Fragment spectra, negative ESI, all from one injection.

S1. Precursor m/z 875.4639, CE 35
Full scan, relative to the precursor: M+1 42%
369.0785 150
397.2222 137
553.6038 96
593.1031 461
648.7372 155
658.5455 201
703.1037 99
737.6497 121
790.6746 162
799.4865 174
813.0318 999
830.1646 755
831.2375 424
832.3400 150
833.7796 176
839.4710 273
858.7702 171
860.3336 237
Ion formula probably C43H71O18-. Some main peaks are unassigned, so the spectrum may be mixed. Observed at 5113 s.

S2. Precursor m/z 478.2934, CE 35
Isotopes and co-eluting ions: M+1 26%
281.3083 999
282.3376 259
Tentatively the lipid LPE 18:1 (C23H46NO7P, [M-H]-). This scan alone may not settle the call. Observed at 5190 s.

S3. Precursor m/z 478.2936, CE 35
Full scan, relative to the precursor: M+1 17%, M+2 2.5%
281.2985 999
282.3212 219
Ion formula probably C23H45NO7P-. Observed at 5186 s.

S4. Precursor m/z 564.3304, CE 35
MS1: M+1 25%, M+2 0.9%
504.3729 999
The ion is C27H51NO9P-. This scan alone may not settle the call. Some main peaks are unassigned, so the spectrum may be mixed. Observed at 5128 s.

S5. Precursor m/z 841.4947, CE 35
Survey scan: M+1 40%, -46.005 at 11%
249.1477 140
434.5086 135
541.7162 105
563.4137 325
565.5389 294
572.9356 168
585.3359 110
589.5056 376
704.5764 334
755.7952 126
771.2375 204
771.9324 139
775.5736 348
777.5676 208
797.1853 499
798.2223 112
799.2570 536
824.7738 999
Ion formula probably C44H73O15-. Some main peaks are unassigned, so the spectrum may be mixed. Observed at 5124 s.

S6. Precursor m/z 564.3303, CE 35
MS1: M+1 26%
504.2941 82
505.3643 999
The ion is C27H51NO9P-. This scan alone may not settle the call. Observed at 5126 s.

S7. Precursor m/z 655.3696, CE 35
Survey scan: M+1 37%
253.2054 89
277.3180 999
337.3035 35
377.2532 563 C19H37O7-
395.3331 894 C28H43O-
397.3466 33
481.2563 35
493.5361 34
555.3351 52 C33H47O7-
571.4354 60
595.4239 51
608.9344 135
611.0910 40
637.4316 114
Ion formula probably C34H55O12-. Observed at 5152 s.

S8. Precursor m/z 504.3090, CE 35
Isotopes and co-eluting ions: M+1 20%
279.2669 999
The ion is C25H47NO7P-. This scan alone may not settle the call. Observed at 5097 s.

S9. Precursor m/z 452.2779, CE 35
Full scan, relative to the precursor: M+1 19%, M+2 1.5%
255.2690 999 C17H35O-
256.2321 787
407.4263 335
Ion formula probably C21H43NO7P-. Class: Glycerophospholipids. This scan alone may not settle the call. Observed at 5077 s.

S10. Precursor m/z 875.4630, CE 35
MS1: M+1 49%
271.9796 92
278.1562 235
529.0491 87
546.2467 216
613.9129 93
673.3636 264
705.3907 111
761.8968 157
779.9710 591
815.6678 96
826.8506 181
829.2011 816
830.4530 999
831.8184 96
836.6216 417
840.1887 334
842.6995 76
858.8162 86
The ion is C43H71O18-. This scan alone may not settle the call. Some main peaks are unassigned, so the spectrum may be mixed. Observed at 5104 s.

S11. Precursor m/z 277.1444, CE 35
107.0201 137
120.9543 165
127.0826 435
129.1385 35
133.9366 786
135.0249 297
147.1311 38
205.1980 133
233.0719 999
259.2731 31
Ion formula probably C16H21O4-. Some main peaks are unassigned, so the spectrum may be mixed. Observed at 5108 s.

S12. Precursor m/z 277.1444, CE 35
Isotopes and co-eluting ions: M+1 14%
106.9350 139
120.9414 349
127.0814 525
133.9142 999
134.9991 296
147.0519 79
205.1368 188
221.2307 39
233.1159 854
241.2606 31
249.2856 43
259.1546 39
Ion formula probably C16H21O4-. This scan alone may not settle the call. Some main peaks are unassigned, so the spectrum may be mixed. Observed at 5112 s.

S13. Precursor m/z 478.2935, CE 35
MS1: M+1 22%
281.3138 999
The ion is C23H45NO7P-. This scan alone may not settle the call. Observed at 5179 s.

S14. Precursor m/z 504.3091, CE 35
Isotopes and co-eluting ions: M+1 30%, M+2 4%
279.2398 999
The ion is C25H47NO7P-. This scan alone may not settle the call. Observed at 5101 s.

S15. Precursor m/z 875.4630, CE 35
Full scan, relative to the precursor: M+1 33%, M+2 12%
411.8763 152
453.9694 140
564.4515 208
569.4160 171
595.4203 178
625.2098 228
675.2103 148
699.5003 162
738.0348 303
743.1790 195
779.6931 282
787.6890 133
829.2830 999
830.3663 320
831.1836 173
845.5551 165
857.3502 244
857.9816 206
Ion formula probably C43H71O18-. This scan alone may not settle the call. Some main peaks are unassigned, so the spectrum may be mixed. Observed at 5180 s.

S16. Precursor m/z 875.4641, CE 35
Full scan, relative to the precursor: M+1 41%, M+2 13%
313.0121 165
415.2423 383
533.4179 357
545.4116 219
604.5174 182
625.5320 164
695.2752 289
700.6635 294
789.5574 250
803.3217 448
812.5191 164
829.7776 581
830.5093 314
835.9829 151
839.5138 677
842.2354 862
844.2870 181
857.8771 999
Ion formula probably C43H71O18-. Some main peaks are unassigned, so the spectrum may be mixed. Observed at 5153 s.

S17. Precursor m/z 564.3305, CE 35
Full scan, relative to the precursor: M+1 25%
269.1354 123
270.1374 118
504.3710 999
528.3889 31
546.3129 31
Ion formula probably C27H51NO9P-. This scan alone may not settle the call. Some main peaks are unassigned, so the spectrum may be mixed. Observed at 5171 s.

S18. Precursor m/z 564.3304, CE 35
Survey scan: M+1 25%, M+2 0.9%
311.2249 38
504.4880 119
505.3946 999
Ion formula probably C27H51NO9P-. Some main peaks are unassigned, so the spectrum may be mixed. Observed at 5129 s.

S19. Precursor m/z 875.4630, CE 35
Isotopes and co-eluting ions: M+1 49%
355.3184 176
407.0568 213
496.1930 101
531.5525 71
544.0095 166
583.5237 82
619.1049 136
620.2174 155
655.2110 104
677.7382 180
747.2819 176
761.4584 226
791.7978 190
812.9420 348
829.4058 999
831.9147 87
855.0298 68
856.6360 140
The ion is C43H71O18-. This scan alone may not settle the call. Some main peaks are unassigned, so the spectrum may be mixed. Observed at 5104 s.

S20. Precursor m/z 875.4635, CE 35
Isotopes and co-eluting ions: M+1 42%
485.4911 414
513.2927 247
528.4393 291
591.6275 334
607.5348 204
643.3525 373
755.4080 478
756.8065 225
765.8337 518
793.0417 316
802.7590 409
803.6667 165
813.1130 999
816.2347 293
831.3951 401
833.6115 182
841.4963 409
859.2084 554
Ion formula probably C43H71O18-. This scan alone may not settle the call. Some main peaks are unassigned, so the spectrum may be mixed. Observed at 5118 s.

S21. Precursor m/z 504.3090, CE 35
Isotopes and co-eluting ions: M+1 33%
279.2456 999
Ion formula probably C25H47NO7P-. Observed at 5099 s.

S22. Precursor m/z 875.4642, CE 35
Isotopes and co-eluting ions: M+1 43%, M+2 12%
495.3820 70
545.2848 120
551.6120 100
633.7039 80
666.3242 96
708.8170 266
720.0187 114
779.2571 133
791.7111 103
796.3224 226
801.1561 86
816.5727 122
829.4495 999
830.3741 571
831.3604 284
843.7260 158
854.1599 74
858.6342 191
Ion formula probably C43H71O18-. Some main peaks are unassigned, so the spectrum may be mixed. Observed at 5109 s.

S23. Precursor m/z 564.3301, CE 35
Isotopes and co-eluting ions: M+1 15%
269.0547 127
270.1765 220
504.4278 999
Ion formula probably C27H51NO9P-. This scan alone may not settle the call. Some main peaks are unassigned, so the spectrum may be mixed. Observed at 5169 s.

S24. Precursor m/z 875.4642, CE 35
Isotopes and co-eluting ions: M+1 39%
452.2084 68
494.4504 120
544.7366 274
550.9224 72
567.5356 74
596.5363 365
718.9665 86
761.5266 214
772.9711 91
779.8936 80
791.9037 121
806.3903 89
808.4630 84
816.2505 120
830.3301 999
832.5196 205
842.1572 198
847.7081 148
The ion is C43H71O18-. This scan alone may not settle the call. Some main peaks are unassigned, so the spectrum may be mixed. Observed at 5106 s.

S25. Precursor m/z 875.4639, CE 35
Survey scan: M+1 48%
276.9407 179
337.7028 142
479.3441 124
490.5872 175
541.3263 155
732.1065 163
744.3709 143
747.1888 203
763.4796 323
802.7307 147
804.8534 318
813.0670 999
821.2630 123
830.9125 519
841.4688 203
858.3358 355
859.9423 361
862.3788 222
Ion formula probably C43H71O18-. This scan alone may not settle the call. Some main peaks are unassigned, so the spectrum may be mixed. Observed at 5167 s.

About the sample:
Listed for the study as a whole: Petroselinum crispum, blank sample
Instrument: LTQ-FT (Thermo Fisher Scientific)
Run details: tissue: shoot; treatment: cultivation shelf grown; organism: Petroselinum crispum; cultivar: Paramount
Title: LC-MS analysis of parsley
